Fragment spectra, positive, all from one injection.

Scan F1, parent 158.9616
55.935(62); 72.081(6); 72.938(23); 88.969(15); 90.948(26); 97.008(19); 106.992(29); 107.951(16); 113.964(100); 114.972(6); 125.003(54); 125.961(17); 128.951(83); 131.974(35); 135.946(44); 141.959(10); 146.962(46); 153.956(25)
Reads as inorganic or metal-containing ion. Elutes at 0.1 min.

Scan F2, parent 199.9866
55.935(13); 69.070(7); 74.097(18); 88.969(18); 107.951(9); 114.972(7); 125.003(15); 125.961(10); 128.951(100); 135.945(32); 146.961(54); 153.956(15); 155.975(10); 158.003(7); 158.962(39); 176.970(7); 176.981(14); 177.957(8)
Reads as inorganic or metal-containing ion. Elutes at 0.1 min.

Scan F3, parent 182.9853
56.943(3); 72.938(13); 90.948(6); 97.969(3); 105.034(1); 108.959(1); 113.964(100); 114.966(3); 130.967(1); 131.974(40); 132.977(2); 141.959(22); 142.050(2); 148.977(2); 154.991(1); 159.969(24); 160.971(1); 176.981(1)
Reads as inorganic or metal-containing ion. Elutes at 0.1 min.

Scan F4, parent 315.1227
105.034(14) "C7H5O+ benzoyl"; 106.038(1); 149.060(100) "C9H9O2+ (piece *CCOC(=O)c1ccccc1)"; 150.063(10); 232.929(1); 263.037(1); 268.097(2); 286.107(2)
Likely Diethylene glycol dibenzoate, O=C(OCCOCCOC(=O)c1ccccc1)c1ccccc1 (C18H18O5, [M+H]+). Elutes at 0.1 min.
Ranked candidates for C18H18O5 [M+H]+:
  Diethylene glycol dibenzoate, O=C(OCCOCCOC(=O)c1ccccc1)c1ccccc1, p=84%
  other, p=16%

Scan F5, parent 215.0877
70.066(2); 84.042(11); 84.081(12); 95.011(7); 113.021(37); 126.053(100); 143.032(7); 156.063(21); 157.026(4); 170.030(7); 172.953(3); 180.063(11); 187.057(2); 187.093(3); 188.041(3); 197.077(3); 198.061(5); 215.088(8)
No confident formula. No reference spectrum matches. Elutes at 0.2 min.

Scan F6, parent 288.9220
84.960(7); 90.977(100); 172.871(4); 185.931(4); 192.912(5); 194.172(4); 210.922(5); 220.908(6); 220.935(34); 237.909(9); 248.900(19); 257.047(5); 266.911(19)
Reads as inorganic or metal-containing ion. Elutes at 0.1 min.

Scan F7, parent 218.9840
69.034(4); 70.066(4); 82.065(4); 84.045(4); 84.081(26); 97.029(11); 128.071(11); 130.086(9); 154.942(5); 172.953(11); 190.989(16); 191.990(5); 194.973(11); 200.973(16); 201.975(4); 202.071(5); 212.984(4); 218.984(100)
Best ion formula, uncertain: C7H4N2NaO3S+. This spectrum alone may not be enough to confirm it. Elutes at 0.2 min.

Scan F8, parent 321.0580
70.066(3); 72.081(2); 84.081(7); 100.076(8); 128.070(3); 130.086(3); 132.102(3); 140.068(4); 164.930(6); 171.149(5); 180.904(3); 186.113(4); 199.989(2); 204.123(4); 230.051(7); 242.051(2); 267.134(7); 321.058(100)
Fragments with one fitting formula: 84.081 C5H10N+, 72.081 C4H10N+, 70.066 C4H8N+. Possible markers: 84.081 (lysine or pipecolate immonium), 70.066 (proline immonium). No confident formula. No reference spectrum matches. Elutes at 0.3 min.

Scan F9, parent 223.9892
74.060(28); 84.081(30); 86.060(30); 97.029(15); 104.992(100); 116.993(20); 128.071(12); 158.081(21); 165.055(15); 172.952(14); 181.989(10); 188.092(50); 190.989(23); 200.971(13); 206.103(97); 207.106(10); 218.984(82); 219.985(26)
No confident formula. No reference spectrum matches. Elutes at 0.2 min.

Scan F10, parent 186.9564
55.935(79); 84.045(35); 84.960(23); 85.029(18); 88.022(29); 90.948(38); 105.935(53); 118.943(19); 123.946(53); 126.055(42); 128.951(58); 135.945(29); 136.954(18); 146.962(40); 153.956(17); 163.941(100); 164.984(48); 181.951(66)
Reads as inorganic or metal-containing ion. Elutes at 0.1 min.

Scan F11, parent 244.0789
70.066(3) "C4H8N+ (C4H7NaO6 lost)"; 84.081(3) "C5H10N+ (C3H5NaO6 lost)"; 100.076(5) "C5H10NO+ (C3H5NaO5 lost)"; 106.951(1); 112.051(37); 113.054(2); 116.071(2) "C5H10NO2+ (C3H5NaO4 lost)"; 124.037(1); 134.033(1); 143.031(2) "C4H8NaO4+ (C4H7NO2 lost)"; 148.037(1); 154.048(1); 183.113(1); 203.053(9) "C6H12NaO6+ (C2H3N lost)"; 226.069(14) "C8H13NNaO5+ (H2O lost)"; 227.072(1); 227.103(1); 244.079(100) "precursor"
Tentatively N-acetylglucosamine, CC(=O)NC1C(O)OC(CO)C(O)C1O or a related isomer (C8H15NO6, [M+Na]+). Class: Organooxygen compounds. Elutes at 0.3 min.
Ranked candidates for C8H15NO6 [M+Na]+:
  N-acetylglucosamine, CC(=O)NC1C(O)OC(CO)C(O)C1O, p=36%
  N-Acetyl-D-Mannosamine, CC(=O)NC(C=O)C(O)C(O)C(O)CO, p=12%
  other, p=52%

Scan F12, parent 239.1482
54.055(3); 59.050(3); 73.029(6) "C3H5O2+ (C7H18O4 lost)"; 84.960(4); 87.044(3); 89.060(100) "C4H9O2+ (piece *CCOCCO)"; 90.977(4); 95.086(4); 96.096(3); 105.034(3); 133.086(38); 134.090(4); 151.097(3); 163.076(7); 195.124(34) "C8H19O5+ (C2H4O lost)"; 214.921(3); 232.938(3); 239.148(3) "precursor"
Likely pentaethylene glycol, OCCOCCOCCOCCOCCO (C10H22O6, [M+H]+). Class: Organooxygen compounds. Elutes at 0.1 min.
Ranked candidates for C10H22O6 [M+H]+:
  pentaethylene glycol, OCCOCCOCCOCCOCCO, p=85%
  other, p=15%

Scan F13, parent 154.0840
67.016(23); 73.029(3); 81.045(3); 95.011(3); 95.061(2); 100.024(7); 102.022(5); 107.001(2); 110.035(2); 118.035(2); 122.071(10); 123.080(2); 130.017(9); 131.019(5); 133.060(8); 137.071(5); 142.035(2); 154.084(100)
Best ion formula, uncertain: C6H13NNaO2+. Elutes at 0.3 min.

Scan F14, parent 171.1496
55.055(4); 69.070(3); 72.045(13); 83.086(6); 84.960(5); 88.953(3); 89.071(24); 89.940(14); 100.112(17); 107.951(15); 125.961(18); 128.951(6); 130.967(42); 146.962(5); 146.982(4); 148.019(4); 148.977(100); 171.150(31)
Best ion formula, uncertain: C9H19N2O+. Much of the strong signal is not assigned to this ion. Elutes at 0.1 min.

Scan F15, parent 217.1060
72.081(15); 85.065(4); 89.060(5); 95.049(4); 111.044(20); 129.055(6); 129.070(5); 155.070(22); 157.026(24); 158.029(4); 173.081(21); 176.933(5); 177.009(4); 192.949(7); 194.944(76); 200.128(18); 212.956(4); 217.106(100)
Best ion formula, uncertain: C10H17O5+. This spectrum alone may not be enough to confirm it. Elutes at 0.1 min.

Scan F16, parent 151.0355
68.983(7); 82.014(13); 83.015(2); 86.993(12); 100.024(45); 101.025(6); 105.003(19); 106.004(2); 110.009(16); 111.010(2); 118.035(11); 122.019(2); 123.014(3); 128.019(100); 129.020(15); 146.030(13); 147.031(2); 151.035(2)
Reads as magnesium adduct ion (MgC5H7N2O2+). Elutes at 0.2 min.

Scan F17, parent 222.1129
58.066(45) "C3H8N+ (C9H8O3 lost)"; 59.074(2); 73.029(19) "C3H5O2+ (C9H11NO lost)"; 89.060(10); 90.977(24); 91.054(14) "C7H7+ (C5H9NO3 lost)"; 119.049(40) "C8H7O+ (C4H9NO2 lost)"; 120.053(5); 133.086(2); 135.044(12) "C8H7O2+ (C4H9NO lost)"; 149.024(3) "C8H5O3+ (C4H11N lost)"; 161.096(2) "C11H13O+ (CH3NO2 lost)"; 163.039(12) "C9H7O3+ (C3H9N lost)"; 176.981(7); 178.123(44) "C11H16NO+ (CO2 lost)"; 179.126(5); 199.997(7); 222.113(100) "precursor"
Best ion formula, uncertain: C12H16NO3+. Elutes at 0.1 min.

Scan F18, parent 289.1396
70.066(3) "C4H8N+"; 72.081(4) "C4H10N+"; 84.081(3) "C5H10N+"; 90.977(4); 106.951(5); 122.964(3); 142.948(6); 169.097(3) "C8H13N2O2+ (C4H8O4 lost)"; 174.039(9) "C6H8NO5+ (C6H13NO lost)"; 184.046(5); 184.084(3) "C8H12N2O3+•"; 191.077(3); 192.025(6); 220.067(4); 228.111(3) "C10H16N2O4+•"; 229.119(30) "C10H17N2O4+ (C2H4O2 lost)"; 230.122(4); 289.139(100) "precursor"
C12H21N2O6+; most likely C12H20N2O6 as [M+H]+. No structure assigned. A better scan would help confirm this. Elutes at 0.3 min.

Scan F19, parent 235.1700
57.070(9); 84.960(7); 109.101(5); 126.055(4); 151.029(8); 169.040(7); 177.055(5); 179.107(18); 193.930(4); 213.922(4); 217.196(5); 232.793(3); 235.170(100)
Likely 3,5-Ditert-butyl-4-hydroxybenzaldehyde, CC(C)(C)c1cc(C=O)cc(C(C)(C)C)c1O (C15H22O2, [M+H]+). Elutes at 0.1 min.

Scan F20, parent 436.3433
71.086(28) "C5H11+"; 76.092(7); 90.977(15); 141.894(6); 149.024(100) "C8H5O3+"; 167.035(7) "C8H7O4+"; 185.821(9); 314.869(8); 333.825(8); 425.846(9)
[M+NH4]+ of C26H42O4; probably Diisononyl phthalate, CC(C)CCCCCCOC(=O)c1ccccc1C(=O)OCCCCCCC(C)C or a near isomer. Class: Benzene and substituted derivatives. A better scan would help confirm this. Elutes at 0.1 min.
Ranked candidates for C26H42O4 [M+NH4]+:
  Diisononyl phthalate, CC(C)CCCCCCOC(=O)c1ccccc1C(=O)OCCCCCCC(C)C, p=75%
  Bis(3,5,5-trimethylhexyl) phthalate, CC(CCOC(=O)c1ccccc1C(=O)OCCC(C)CC(C)(C)C)CC(C)(C)C, p=5%
  Dinonyl phthalate, CCCCCCCCCOC(=O)c1ccccc1C(=O)OCCCCCCCCC, p=3%
  other, p=17%

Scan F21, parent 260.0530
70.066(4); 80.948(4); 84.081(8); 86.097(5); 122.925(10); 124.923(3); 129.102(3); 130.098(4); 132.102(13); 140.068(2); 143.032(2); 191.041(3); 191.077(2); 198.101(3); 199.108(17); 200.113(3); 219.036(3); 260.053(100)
Composition C8H15KNO6+; not identified further. Another ion of the same compound would help confirm this. Elutes at 0.3 min.

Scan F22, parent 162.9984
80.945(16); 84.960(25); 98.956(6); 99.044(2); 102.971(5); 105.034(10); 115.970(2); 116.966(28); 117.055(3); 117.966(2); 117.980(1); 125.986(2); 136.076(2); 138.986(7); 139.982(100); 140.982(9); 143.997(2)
Reads as inorganic or metal-containing ion. Elutes at 0.1 min.

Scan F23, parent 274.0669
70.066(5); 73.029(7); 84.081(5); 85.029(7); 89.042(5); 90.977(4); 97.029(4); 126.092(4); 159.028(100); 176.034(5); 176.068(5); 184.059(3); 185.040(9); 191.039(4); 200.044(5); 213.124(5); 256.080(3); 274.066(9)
Ranked ion formulas (unconfirmed): C9H12N3O7+, score 0.63. The first would be C9H11N3O7 as [M+H]+. If C9H12N3O7+: main product ions: 185.040 C3H9N2O7+, 159.028 C6H7O5+, 126.092 C7H12NO+, 85.029 C4H5O2+, 84.081 C5H10N+, 73.029 C3H5O2+, 70.066 C4H8N+. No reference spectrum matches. Elutes at 0.3 min.

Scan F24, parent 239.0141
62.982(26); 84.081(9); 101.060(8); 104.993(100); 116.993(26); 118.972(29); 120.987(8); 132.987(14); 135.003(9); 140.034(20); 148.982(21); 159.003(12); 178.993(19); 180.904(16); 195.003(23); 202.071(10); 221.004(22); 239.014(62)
Neutral losses: H2O to 221.004, C2H4O2 to 178.993, C6H8O6 to 62.982. Fragments with one fitting formula: 140.034 C6H6NO3+. No confident formula. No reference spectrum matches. Elutes at 0.3 min.

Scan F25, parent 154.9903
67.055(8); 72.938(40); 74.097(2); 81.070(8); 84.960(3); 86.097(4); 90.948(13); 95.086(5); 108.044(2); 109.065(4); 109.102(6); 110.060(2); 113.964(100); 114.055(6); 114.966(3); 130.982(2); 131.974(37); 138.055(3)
Reads as inorganic or metal-containing ion. Elutes at 0.2 min.

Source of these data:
Organism: Mus musculus
MS platform: Q Exactive
Study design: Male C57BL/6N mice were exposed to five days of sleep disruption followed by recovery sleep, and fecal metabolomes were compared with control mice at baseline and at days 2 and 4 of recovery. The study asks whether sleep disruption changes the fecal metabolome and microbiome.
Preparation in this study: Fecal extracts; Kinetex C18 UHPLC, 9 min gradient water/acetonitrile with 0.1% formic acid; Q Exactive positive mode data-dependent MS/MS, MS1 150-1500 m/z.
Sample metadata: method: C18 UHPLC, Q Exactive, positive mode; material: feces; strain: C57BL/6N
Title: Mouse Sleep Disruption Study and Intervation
Tags: Sleep Disruption
Repository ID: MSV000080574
